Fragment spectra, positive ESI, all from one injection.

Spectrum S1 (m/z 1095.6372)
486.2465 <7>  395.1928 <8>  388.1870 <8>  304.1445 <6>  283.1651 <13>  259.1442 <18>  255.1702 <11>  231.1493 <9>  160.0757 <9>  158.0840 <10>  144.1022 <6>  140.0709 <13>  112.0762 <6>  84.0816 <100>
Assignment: Low-mass fragments fit 112.0762 C6H10NO+, 84.0816 C5H10N+. Retention 9.5 min.

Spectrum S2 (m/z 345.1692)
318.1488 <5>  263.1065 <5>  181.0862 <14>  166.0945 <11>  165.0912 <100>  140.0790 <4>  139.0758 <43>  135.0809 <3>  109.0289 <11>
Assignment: C20H25O5+; most likely C20H24O5 as [M+H]+. No structure assigned. Retention 9.2 min.
Annotated peaks: 263.1065 C18H15O2+; 181.0862 C10H13O3+; 165.0912 C10H13O2+; 139.0758 C8H11O2+; 109.0289 C6H5O2+

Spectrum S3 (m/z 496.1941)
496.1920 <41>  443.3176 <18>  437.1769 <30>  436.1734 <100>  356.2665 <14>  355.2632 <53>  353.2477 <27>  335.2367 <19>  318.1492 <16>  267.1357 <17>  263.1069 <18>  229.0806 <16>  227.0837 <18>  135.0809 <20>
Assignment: C25H31NNaO8+; most likely C25H31NO8 as [M+Na]+. No structure assigned. Retention 9.4 min.
Annotated peaks: 496.1920 precursor; 436.1734 C23H27NNaO6+; 318.1492 C21H20NO2+; 267.1357 C16H20NaO2+; 263.1069 C18H15O2+; 135.0809 C9H11O+

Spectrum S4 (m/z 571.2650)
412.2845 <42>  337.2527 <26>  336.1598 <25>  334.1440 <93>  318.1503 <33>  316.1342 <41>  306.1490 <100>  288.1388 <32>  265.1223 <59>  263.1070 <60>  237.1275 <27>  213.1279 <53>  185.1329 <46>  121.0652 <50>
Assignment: Ranked ion formulas (unconfirmed): C30H39N2O9+ 0.27. Low-mass fragments fit 121.0652 C8H9O+. Retention 9.4 min.

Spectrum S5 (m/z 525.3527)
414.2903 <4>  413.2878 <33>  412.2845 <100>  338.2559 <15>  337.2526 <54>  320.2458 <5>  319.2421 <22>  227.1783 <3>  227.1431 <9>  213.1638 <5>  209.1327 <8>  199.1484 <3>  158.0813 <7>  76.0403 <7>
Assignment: C28H49N2O7+; most likely C28H45NO7 as [M+NH4]+. No structure assigned. Retention 9.2 min.

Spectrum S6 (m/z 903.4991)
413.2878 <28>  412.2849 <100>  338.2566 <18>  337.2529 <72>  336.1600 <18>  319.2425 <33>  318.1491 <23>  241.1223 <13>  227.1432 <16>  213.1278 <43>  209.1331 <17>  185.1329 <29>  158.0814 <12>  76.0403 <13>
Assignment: Low-mass fragments fit 76.0403 C2H6NO2+. Retention 9.2 min.

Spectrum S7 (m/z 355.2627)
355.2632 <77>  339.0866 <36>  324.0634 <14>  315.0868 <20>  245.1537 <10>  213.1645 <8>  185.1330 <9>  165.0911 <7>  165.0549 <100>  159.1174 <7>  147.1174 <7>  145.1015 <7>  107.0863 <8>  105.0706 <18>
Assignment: The ion is C24H35O2+. Possibly formed in the source. Much of the strong signal is not assigned to this ion. Retention 9.3 min.

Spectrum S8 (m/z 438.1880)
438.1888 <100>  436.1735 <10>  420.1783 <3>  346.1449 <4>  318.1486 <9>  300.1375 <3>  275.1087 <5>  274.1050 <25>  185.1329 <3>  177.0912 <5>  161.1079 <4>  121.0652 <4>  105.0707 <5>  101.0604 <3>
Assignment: C23H29NNaO6+; most likely C23H29NO6 as [M+Na]+. No structure assigned. Retention 9.4 min.
Chance of each structure for C23H29NO6 [M+Na]+: CC=C(C=C(C)C=C(C)C=CC=C(C)C(=O)C1C(=O)NC2(O)CCOC12)C(=O)OC, p=0.13; something else, p=0.87
Annotated peaks: 438.1888 precursor; 420.1783 C23H27NNaO5+; 346.1449 C22H20NO3+; 300.1375 C19H19NNaO+; 274.1050 C13H17NNaO4+; 185.1329 C14H17+; 177.0912 C11H13O2+; 121.0652 C8H9O+; 105.0707 C8H9+; 101.0604 C5H9O2+

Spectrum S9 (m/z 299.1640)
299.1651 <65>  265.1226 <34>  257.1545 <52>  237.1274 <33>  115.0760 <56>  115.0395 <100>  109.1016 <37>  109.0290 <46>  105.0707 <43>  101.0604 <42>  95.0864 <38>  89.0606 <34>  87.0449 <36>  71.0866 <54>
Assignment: Neutral losses: C2H2O to 257.1545. Low-mass fragments fit 115.0760 C6H11O2+, 115.0395 C5H7O3+, 109.1016 C8H13+, 109.0290 C6H5O2+, 105.0707 C8H9+, 101.0604 C5H9O2+, 95.0864 C7H11+, 89.0606 C4H9O2+, 87.0449 C4H7O2+. Retention 9.4 min.

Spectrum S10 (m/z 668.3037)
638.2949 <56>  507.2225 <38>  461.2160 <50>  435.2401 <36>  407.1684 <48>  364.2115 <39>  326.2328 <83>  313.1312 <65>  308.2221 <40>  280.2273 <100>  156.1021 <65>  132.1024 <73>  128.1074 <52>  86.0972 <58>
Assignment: Tentative composition C35H43N5NaO7+. This ion alone may not settle the call. Retention 9.4 min.
Annotated peaks: 638.2949 C34H41N5NaO6+; 507.2225 C25H32N4NaO6+; 461.2160 C24H30N4NaO4+; 280.2273 C17H30NO2+; 156.1021 C8H14NO2+; 132.1024 C6H14NO2+; 128.1074 C7H14NO+; 86.0972 C5H12N+

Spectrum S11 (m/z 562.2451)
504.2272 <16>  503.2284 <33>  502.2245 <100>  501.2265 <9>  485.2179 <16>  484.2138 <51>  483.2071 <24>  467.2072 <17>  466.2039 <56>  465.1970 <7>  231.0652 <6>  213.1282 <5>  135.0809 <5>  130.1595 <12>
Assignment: Neutral losses: C2H4O2 to 502.2245. Low-mass fragments fit 135.0809 C9H11O+, 130.1595 C8H20N+. Retention 9.2 min.

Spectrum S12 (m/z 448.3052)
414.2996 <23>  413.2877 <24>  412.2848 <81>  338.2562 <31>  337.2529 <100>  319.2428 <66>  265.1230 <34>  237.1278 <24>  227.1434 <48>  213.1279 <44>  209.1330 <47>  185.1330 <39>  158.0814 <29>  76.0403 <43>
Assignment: [M+H-H2O]+ of C26H43NO6; probably glycocholic acid, CC(CCC(=O)NCC(=O)O)C1CCC2C3C(O)CC4CC(O)CCC4(C)C3CC(O)C12C or a near isomer. Likely class: Steroids and steroid derivatives. Retention 9.2 min.
Chance of each structure for C26H43NO6 [M+H-H2O]+: glycocholic acid, CC(CCC(=O)NCC(=O)O)C1CCC2C3C(O)CC4CC(O)CCC4(C)C3CC(O)C12C, p=0.20; CC(CCC(=O)NCC(=O)O)C1CCC2C3(O)CCC4CC(O)CCC4(C)C3CC(O)C12C, p=0.04; glycohyocholic acid, CC(CCC(=O)NCC(=O)O)C1CCC2C3C(O)C(O)C4CC(O)CCC4(C)C3CCC12C, p=0.04; something else, p=0.72
Annotated peaks: 412.2848 C26H38NO3+; 337.2529 C24H33O+; 319.2428 C24H31+; 237.1278 C17H17O+; 227.1434 C16H19O+; 213.1279 C15H17O+; 209.1330 C16H17+; 185.1330 C14H17+; 158.0814 C7H12NO3+; 76.0403 C2H6NO2+

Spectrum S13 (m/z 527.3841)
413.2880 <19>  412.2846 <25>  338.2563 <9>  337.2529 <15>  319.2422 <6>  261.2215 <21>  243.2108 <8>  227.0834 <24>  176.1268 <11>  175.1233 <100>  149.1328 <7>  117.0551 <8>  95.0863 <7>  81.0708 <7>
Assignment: Low-mass fragments fit 149.1328 C11H17+, 117.0551 C5H9O3+, 95.0863 C7H11+, 81.0708 C6H9+. Retention 9.4 min.

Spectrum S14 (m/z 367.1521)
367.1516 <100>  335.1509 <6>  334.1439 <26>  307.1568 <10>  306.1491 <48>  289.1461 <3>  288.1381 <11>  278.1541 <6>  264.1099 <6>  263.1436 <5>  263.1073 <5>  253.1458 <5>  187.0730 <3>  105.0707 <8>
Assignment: Tentative composition C20H24NaO5+. A better scan would help confirm this. Retention 9.3 min.

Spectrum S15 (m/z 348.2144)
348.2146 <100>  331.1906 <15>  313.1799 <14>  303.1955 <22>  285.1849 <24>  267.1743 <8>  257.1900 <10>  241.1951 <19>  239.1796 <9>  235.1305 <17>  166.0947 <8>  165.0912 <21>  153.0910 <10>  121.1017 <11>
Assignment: The ion is C18H31NNaO4+. This ion alone may not settle the call. Retention 9.4 min.
Annotated peaks: 348.2146 precursor; 331.1906 C18H28NaO4+; 303.1955 C17H28NaO3+; 257.1900 C18H25O+; 235.1305 C12H20NaO3+; 165.0912 C10H13O2+; 153.0910 C9H13O2+; 121.1017 C9H13+

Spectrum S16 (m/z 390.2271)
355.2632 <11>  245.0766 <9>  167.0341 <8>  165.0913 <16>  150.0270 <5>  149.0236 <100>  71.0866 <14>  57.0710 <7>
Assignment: Ranked ion formulas (unconfirmed): C22H32NO5+ 0.22. Retention 9.3 min.

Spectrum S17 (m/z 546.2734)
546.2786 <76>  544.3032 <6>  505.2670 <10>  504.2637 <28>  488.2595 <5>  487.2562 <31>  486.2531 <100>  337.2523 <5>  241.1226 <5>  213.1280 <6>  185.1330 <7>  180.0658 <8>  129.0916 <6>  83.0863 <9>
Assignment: Neutral losses: C2H2O to 504.2637, C2H4O2 to 486.2531. Low-mass fragments fit 129.0916 C7H13O2+, 83.0863 C6H11+. Retention 9.3 min.

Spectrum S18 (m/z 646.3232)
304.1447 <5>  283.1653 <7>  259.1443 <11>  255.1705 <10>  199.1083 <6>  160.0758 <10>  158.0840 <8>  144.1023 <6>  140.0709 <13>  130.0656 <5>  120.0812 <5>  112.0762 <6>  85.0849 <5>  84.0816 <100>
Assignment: C35H44N5O7+; most likely C35H43N5O7 as [M+H]+. No structure assigned. Likely class: Carboxylic acids and derivatives. Retention 9.4 min.
Chance of each structure for C35H43N5O7 [M+H]+: apicidin F, COn1cc(CC2N=C(O)C(CCCCCC(=O)O)N=C(O)C3CCCCN3C(=O)C(Cc3ccccc3)N=C2O)c2ccccc21, p=0.14; something else, p=0.86
Annotated peaks: 304.1447 C19H18N3O+; 283.1653 C14H23N2O4+; 259.1443 C15H19N2O2+; 255.1705 C13H23N2O3+; 199.1083 C9H15N2O3+; 160.0758 C10H10NO+; 144.1023 C7H14NO2+; 140.0709 C7H10NO2+; 130.0656 C9H8N+; 120.0812 C8H10N+; 112.0762 C6H10NO+; 84.0816 C5H10N+

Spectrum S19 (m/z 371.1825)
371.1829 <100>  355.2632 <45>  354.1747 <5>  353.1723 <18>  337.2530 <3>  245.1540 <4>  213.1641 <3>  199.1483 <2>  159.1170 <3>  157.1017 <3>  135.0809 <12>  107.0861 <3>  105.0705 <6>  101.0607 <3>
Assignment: C20H28NaO5+; most likely C20H28O5 as [M+Na]+. No structure assigned. Retention 9.4 min.

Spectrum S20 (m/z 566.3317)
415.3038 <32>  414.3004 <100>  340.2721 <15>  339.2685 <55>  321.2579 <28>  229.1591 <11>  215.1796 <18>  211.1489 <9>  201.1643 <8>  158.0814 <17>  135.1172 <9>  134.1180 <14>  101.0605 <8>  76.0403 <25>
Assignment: C30H48NO9+; most likely C30H47NO9 as [M+H]+. No structure assigned. Retention 9.2 min.
Annotated peaks: 414.3004 C26H40NO3+; 339.2685 C24H35O+; 321.2579 C24H33+; 229.1591 C16H21O+; 215.1796 C16H23+; 211.1489 C16H19+; 201.1643 C15H21+; 158.0814 C7H12NO3+; 135.1172 C10H15+; 134.1180 C6H16NO2+; 101.0605 C5H9O2+; 76.0403 C2H6NO2+

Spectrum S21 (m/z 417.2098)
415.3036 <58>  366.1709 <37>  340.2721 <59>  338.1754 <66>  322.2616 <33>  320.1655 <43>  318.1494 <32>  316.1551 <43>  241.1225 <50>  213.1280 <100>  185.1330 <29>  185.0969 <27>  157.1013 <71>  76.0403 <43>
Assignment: Low-mass fragments fit 157.1013 C12H13+, 76.0403 C2H6NO2+. Retention 9.5 min.

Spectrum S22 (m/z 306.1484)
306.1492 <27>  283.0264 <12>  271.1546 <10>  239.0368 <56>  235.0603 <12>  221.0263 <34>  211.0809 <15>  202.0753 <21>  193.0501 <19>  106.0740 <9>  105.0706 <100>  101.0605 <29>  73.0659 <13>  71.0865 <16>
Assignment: Tentative composition C20H20NO2+. Possibly formed in the source. Retention 9.2 min.

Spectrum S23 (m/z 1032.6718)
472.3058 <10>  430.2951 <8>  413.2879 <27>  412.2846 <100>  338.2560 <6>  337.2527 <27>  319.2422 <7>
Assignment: C56H94N3O14+; most likely C28H45NO7 as [2M+NH4]+. No structure assigned. Likely class: Steroids and steroid derivatives. This ion alone may not settle the call. Retention 9.2 min.
Annotated peaks: 472.3058 C28H42NO5+; 430.2951 C26H40NO4+; 412.2846 C26H38NO3+; 337.2527 C24H33O+; 319.2422 C24H31+

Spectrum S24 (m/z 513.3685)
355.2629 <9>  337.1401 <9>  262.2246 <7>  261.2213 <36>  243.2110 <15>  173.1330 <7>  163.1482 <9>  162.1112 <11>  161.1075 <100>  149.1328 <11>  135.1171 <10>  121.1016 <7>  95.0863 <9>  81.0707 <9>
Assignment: Ranked ion formulas (unconfirmed): C31H49N2O4+ 0.59. Under C31H49N2O4+: fragments: 355.2629 C24H35O2+, 261.2213 C18H29O+, 243.2110 C18H27+, 173.1330 C13H17+, 163.1482 C12H19+, 161.1075 C10H13N2+, 149.1328 C11H17+, 135.1171 C10H15+, 121.1016 C9H13+, 95.0863 C7H11+, 81.0707 C6H9+. Retention 9.3 min.

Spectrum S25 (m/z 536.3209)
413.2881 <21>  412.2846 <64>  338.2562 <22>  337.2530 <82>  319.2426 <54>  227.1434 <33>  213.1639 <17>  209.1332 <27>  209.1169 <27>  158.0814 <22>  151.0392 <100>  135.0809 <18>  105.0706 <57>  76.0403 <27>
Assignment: Low-mass fragments fit 135.0809 C9H11O+, 105.0706 C8H9+, 76.0403 C2H6NO2+. Retention 9.3 min.

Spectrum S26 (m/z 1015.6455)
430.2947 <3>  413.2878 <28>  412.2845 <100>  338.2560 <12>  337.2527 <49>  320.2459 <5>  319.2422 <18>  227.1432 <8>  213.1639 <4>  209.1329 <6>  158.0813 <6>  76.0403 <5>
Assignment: Tentative composition C56H91N2O14+. Likely class: Steroids and steroid derivatives. Retention 9.2 min.
Chance of each structure for C28H45NO7 [2M+H]+: CC(=O)OC1CCC2(C)C(C1)CC(O)C1C2CC(O)C2(C)C(C(C)CCC(=O)NCC(=O)O)CCC12 (in silico), p=0.07; CC(=O)OC1CC2CC(O)CCC2(C)C2CC(O)C3(C)C(C(C)CCC(=O)NCC(=O)O)CCC3C12 (in silico), p=0.05; CC(=O)OC1CC2C(C(O)CC3CC(O)CCC32C)C2CCC(C(C)CCC(=O)NCC(=O)O)C12C (in silico), p=0.03; something else, p=0.85
Annotated peaks: 412.2845 C26H38NO3+; 337.2527 C24H33O+; 319.2422 C24H31+; 227.1432 C16H19O+; 213.1639 C16H21+; 209.1329 C16H17+; 158.0813 C7H12NO3+; 76.0403 C2H6NO2+

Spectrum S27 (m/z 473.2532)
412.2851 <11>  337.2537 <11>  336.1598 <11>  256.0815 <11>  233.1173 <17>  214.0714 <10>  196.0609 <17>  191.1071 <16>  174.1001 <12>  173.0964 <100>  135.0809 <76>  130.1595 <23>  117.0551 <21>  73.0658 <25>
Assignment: Tentative composition C27H37O7+. Likely class: Benzene and substituted derivatives. Retention 9.4 min.
Annotated peaks: 337.2537 C24H33O+; 233.1173 C14H17O3+; 191.1071 C12H15O2+; 173.0964 C12H13O+; 135.0809 C9H11O+; 117.0551 C5H9O3+; 73.0658 C4H9O+

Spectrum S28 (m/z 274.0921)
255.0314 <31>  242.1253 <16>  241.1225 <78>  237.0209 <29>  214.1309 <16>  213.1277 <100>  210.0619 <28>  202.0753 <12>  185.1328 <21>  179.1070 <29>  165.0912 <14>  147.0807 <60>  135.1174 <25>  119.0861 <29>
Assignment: Low-mass fragments fit 119.0861 C9H11+. Retention 9.2 min.

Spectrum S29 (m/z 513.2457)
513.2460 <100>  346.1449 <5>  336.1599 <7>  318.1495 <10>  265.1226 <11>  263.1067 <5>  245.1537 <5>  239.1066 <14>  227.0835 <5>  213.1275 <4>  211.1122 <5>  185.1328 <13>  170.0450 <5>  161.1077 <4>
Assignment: Low-mass fragments fit 161.1077 C10H13N2+. Retention 9.4 min.

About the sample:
Organism or sample type: Fusarium fujikuroi
MS platform: Q Exactive
Study design: Fusarium fujikuroi was grown in high- or low-nitrogen ICI medium, with or without conditioned medium from Ralstonia solanacearum GMI1000 or its ralsolamycin-deficient ΔrmyA mutant. The study asks how the bacterial lipopeptide ralsolamycin changes fungal secondary metabolite production.
Treatment: unconditioned medium control
Material: culture extract
Medium: low-nitrogen ICI medium (6 mM NH4NO3)
Data set: Fusarium
MassIVE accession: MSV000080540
